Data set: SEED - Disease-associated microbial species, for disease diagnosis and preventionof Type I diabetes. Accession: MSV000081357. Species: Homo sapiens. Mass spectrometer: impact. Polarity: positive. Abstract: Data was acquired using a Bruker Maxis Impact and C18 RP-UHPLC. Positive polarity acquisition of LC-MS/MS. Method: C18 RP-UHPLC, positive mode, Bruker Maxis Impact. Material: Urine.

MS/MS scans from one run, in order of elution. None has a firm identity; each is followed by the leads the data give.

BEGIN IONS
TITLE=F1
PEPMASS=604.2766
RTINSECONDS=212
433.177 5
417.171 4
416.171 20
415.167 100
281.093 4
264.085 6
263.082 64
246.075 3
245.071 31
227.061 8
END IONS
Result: Formula candidates: C31H42NO11+ (100% of fragment height). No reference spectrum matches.

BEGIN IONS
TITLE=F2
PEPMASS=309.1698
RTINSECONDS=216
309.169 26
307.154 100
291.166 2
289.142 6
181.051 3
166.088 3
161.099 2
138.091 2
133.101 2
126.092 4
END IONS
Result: Ion formula probably C15H26NaO5+. A better scan would help confirm this.

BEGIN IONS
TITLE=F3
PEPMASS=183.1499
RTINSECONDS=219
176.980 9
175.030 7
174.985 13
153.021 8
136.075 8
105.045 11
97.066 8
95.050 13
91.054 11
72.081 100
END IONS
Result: Ion formula probably C10H19N2O+. Estimated probability 0.53.
Fragment ions: 97.066 = C6H9O+ (loss of C4H10N2); 95.050 = C6H7O+ (loss of C4H12N2); 91.054 = C7H7+ (loss of C3H12N2O); 72.081 = C4H10N+ (loss of C6H9NO)

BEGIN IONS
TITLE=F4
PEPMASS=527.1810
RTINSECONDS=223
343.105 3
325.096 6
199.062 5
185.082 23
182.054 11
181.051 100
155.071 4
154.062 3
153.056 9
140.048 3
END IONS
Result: [M+H]+ of C24H30O13; a weak lead is COc1cc(C(=O)OCC2OC(Oc3cc(OC)c(OC)c(OC)c3)C(O)C(O)C2O)cc(OC)c1O or something close to it. Estimated probability 0.53.
Ranked candidates for C24H30O13 [M+H]+: COc1cc(C(=O)OCC2OC(Oc3cc(OC)c(OC)c(OC)c3)C(O)C(O)C2O)cc(OC)c1O, p=12%; COc1cc(OC)c(OC2OC(COC(=O)c3cc(OC)c(O)c(OC)c3)C(O)C(O)C2O)c(OC)c1 (in silico), p=4%; not listed, p=84%
Fragment ions: 325.096 = C15H17O8+; 199.062 = C9H11O5+; 185.082 = C9H13O4+; 181.051 = C9H9O4+; 153.056 = C8H9O3+

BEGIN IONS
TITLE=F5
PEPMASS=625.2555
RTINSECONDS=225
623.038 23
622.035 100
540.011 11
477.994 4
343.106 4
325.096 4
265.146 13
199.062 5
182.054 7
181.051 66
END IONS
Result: Ion formula probably C30H41O14+. Some main peaks are unassigned, so the spectrum may be mixed.

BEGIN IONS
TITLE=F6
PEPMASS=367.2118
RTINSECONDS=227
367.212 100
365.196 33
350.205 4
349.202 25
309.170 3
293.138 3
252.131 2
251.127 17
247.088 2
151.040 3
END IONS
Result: Ion formula probably C18H32NaO6+. A better scan would help confirm this. Estimated probability 0.71.
Fragment ions: 367.212 = precursor; 349.202 = C18H30NaO5+ (loss of H2O); 293.138 = C14H22NaO5+ (loss of C4H10O); 251.127 = C12H20NaO4+ (loss of C6H12O2); 151.040 = C8H7O3+

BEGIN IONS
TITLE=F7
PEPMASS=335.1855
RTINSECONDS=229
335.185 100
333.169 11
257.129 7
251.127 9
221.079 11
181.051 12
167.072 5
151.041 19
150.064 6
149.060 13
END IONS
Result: Ion formula probably C19H27O5+. Estimated probability 0.55.
Fragment ions: 335.185 = precursor; 251.127 = C14H19O4+ (loss of C5H8O); 221.079 = C12H13O4+ (loss of C7H14O); 181.051 = C9H9O4+ (loss of C10H18O); 167.072 = C9H11O3+ (loss of C10H16O2); 151.041 = C8H7O3+ (loss of C11H20O2); 149.060 = C9H9O2+ (loss of C10H18O3)

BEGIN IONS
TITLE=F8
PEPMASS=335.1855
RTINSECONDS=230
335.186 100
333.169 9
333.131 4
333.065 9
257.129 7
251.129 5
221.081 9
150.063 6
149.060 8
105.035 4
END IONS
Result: Ion formula probably C17H28NaO5+. This ion alone may not settle the call.

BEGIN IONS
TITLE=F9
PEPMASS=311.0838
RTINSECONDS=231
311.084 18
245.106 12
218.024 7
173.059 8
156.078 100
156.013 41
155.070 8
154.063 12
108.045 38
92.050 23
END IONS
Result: [M+H]+ of C12H14N4O4S; a weak lead is Sulfadimethoxine, COc1cc(NS(=O)(=O)c2ccc(N)cc2)nc(OC)n1 or something close to it. This ion alone may not settle the call. Estimated probability 0.56.
Fragment ions: 311.084 = precursor; 245.106 = C12H13N4O2+ (loss of H2O2S); 218.024 = C6H8N3O4S+ (loss of C6H7N); 156.078 = C6H10N3O2+ (loss of C6H5NO2S); 156.013 = C6H6NO2S+ (loss of C6H9N3O2); 155.070 = C8H11O3+ (loss of C4H4N4OS); 108.045 = C6H6NO+; 92.050 = C6H6N+

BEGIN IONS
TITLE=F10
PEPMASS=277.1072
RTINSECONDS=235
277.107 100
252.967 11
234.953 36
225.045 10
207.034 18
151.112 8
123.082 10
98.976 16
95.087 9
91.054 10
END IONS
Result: Likely inorganic or metal-containing ion. A better scan would help confirm this. Estimated probability 0.70.

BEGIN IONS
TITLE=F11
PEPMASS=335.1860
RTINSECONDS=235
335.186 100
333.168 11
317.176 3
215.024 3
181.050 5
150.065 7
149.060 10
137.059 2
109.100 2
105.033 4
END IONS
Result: Ion formula probably C19H27O5+.

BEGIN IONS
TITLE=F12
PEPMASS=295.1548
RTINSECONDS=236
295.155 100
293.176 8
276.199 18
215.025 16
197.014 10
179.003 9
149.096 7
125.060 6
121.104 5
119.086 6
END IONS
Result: Mass differences fit C6H10O4 to 149.096. No formula scored well. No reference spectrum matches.

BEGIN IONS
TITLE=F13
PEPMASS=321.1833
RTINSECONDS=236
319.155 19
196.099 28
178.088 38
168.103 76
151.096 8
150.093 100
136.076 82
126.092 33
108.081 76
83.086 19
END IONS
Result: Ion C17H25N2O4+, likely [M+H]+ of C17H24N2O4; structure open. A better scan would help confirm this. Estimated probability 0.80.
Fragment ions: 196.099 = C10H14NO3+ (loss of C7H11NO); 178.088 = C10H12NO2+ (loss of C7H13NO2); 168.103 = C9H14NO2+ (loss of C8H11NO2); 150.093 = C9H12NO+ (loss of C8H13NO3); 136.076 = C8H10NO+ (loss of C9H15NO3); 126.092 = C7H12NO+ (loss of C10H13NO3); 108.081 = C7H10N+; 83.086 = C6H11+

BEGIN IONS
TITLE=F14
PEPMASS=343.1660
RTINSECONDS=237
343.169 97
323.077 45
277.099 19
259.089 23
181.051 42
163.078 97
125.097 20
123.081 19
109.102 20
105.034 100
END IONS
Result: Ion C19H23N2O4+, likely [M+H]+ of C19H22N2O4; structure open. A better scan would help confirm this. Estimated probability 0.71.
Fragment ions: 343.169 = precursor; 277.099 = C17H13N2O2+ (loss of C2H10O2); 259.089 = C17H11N2O+ (loss of C2H12O3); 181.051 = C9H9O4+ (loss of C10H14N2); 125.097 = C8H13O+; 123.081 = C8H11O+; 109.102 = C8H13+; 105.034 = C7H5O+

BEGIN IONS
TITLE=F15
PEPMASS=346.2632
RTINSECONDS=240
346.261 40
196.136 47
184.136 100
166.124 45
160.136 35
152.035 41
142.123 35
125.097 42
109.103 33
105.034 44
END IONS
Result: By mass alone: 109.103 C8H13+. No formula scored well. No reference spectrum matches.

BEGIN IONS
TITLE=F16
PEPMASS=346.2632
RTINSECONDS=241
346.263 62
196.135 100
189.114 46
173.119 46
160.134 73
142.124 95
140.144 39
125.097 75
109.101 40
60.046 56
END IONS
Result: Ion formula probably C18H36NO5+. A better scan would help confirm this. Estimated probability 0.67.
Fragment ions: 346.263 = precursor; 189.114 = C9H17O4+ (loss of C9H19NO); 173.119 = C9H17O3+ (loss of C9H19NO2); 160.134 = C8H18NO2+ (loss of C10H18O3); 142.124 = C8H16NO+; 140.144 = C9H18N+; 125.097 = C8H13O+; 109.101 = C8H13+; 60.046 = C2H6NO+

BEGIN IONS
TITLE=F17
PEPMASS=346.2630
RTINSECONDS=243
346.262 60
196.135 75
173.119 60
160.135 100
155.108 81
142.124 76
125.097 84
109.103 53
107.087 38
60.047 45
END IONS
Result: By mass alone: 109.103 C8H13+, 107.087 C8H11+. Formula candidates: C18H36NO5+ (76% of fragment height). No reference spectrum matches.

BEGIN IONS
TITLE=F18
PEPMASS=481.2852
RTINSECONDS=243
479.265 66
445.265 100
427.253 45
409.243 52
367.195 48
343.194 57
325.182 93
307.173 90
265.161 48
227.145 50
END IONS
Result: Ion formula probably C26H41O8+. A better scan would help confirm this. Estimated probability 0.67.
Fragment ions: 427.253 = C26H35O5+ (loss of 3 H2O); 409.243 = C26H33O4+ (loss of H8O4); 367.195 = C23H27O4+ (loss of C3H14O4); 325.182 = C14H29O8+ (loss of C12H12); 307.173 = C14H27O7+ (loss of C12H14O); 227.145 = C16H19O+

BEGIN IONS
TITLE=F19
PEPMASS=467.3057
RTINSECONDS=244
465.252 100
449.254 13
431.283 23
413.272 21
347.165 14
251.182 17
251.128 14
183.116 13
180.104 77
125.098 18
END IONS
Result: Mass differences fit 2 H2O to 431.283, 3 H2O to 413.272. No formula scored well. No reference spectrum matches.

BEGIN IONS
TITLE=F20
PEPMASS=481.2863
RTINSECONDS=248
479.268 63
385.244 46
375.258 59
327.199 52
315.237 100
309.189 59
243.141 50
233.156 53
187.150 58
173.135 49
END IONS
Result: Ion formula probably C26H41O8+. A better scan would help confirm this. Estimated probability 0.69.
Fragment ions: 327.199 = C14H31O8+ (loss of C12H10); 309.189 = C14H29O7+ (loss of C12H12O); 233.156 = C15H21O2+; 187.150 = C14H19+

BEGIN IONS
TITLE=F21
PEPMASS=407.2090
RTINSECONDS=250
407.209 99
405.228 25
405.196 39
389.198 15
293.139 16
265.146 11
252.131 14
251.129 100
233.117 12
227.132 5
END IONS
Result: Ion formula probably C20H32NaO7+. A better scan would help confirm this. Estimated probability 0.69.
Fragment ions: 389.198 = C20H30NaO6+ (loss of H2O); 265.146 = C15H21O4+ (loss of C5H11NaO3)

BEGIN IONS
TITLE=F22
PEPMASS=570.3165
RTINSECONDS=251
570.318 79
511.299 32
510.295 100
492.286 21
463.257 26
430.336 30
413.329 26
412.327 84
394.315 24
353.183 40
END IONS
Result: Mass differences fit C2H4O2 to 510.295. No formula scored well. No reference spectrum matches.

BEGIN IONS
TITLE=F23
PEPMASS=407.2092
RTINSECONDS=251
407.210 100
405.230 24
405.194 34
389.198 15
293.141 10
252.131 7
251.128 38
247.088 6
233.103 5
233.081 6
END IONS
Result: Mass differences fit H2O to 389.198. No formula scored well. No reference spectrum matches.

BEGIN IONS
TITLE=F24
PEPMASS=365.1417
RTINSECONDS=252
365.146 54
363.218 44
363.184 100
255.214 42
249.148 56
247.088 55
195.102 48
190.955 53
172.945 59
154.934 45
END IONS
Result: No formula scored well. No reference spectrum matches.

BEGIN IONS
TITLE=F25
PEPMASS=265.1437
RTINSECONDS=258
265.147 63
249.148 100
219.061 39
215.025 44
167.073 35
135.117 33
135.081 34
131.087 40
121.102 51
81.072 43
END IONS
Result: Composition C15H21O4+; not identified further. Some main peaks are unassigned, so the spectrum may be mixed.

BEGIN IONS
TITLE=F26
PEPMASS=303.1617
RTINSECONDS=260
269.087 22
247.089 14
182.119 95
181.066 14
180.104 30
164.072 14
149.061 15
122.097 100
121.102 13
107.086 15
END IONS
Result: By mass alone: 122.097 C8H12N+, 121.102 C9H13+. No formula scored well. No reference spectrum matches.

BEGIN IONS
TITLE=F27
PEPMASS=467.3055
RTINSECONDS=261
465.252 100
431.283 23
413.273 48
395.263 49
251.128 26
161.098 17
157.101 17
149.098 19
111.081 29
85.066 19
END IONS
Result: Ion formula probably C26H43O7+. A better scan would help confirm this. Estimated probability 0.63.
Fragment ions: 431.283 = C26H39O5+ (loss of 2 H2O); 413.273 = C26H37O4+ (loss of 3 H2O); 395.263 = C26H35O3+ (loss of H8O4); 251.128 = C14H19O4+; 161.098 = C11H13O+; 157.101 = C12H13+; 149.098 = C10H13O+; 111.081 = C7H11O+; 85.066 = C5H9O+

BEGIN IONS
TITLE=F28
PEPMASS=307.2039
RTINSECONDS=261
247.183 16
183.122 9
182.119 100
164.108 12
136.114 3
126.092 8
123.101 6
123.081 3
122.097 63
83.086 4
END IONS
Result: Ion formula probably C17H27N2O3+. Estimated probability 0.51.
Fragment ions: 247.183 = C15H23N2O+ (loss of C2H4O2); 182.119 = C10H16NO2+ (loss of C7H11NO); 164.108 = C10H14NO+ (loss of C7H13NO2); 126.092 = C7H12NO+ (loss of C10H15NO2); 122.097 = C8H12N+ (loss of C9H15NO3)

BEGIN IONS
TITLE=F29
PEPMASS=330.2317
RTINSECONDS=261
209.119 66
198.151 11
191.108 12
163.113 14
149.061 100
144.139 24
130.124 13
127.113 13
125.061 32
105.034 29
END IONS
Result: Ion formula probably C17H32NO5+. A better scan would help confirm this. Estimated probability 0.64.
Fragment ions: 198.151 = C11H20NO2+ (loss of C6H12O3); 163.113 = C11H15O+ (loss of C6H17NO4); 149.061 = C9H9O2+ (loss of C8H23NO3); 127.113 = C8H15O+; 125.061 = C7H9O2+; 105.034 = C7H5O+

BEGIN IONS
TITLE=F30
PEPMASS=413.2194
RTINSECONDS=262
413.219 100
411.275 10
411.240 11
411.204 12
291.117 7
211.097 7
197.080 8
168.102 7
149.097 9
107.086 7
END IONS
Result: Ion formula probably C19H34NaO8+. This ion alone may not settle the call. Estimated probability 0.66.
Fragment ions: 413.219 = precursor; 211.097 = C11H15O4+; 149.097 = C10H13O+; 107.086 = C8H11+
